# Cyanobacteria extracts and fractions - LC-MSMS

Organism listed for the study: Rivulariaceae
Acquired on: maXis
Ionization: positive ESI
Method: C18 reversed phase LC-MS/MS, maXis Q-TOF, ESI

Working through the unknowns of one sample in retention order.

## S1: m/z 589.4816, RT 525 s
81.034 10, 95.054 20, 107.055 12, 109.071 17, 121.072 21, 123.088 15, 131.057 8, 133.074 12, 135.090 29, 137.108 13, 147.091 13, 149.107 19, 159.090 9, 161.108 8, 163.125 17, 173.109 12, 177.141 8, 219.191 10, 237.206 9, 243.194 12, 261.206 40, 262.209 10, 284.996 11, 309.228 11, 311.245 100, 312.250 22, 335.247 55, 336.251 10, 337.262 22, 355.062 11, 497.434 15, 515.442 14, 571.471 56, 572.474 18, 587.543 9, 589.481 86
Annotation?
By mass alone: 137.108 C8H13N2+, 81.034 C5H5O+.

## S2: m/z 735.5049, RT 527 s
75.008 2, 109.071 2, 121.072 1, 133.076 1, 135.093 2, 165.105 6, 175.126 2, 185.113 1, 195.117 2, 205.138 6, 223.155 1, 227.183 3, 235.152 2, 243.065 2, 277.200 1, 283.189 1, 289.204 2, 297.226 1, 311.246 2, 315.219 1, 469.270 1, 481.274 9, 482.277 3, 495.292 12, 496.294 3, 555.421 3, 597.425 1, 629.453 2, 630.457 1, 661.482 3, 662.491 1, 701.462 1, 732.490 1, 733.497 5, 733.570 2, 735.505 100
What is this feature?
By mass alone: 133.076 C8H9N2+, 75.008 C2H3O3+.

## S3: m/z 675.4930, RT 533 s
128.005 1, 348.242 2, 417.265 1, 435.277 12, 436.280 3, 542.452 1, 570.445 2, 588.459 9, 589.461 3, 590.462 1, 613.496 1, 657.483 3 C37H66N2NaO6+, 658.488 1, 675.493 100 C37H68N2NaO7+ (precursor)
Best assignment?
Composition C37H68N2NaO7+; not identified further. Likely class: Carboxylic acids and derivatives. Confidence 1.00.
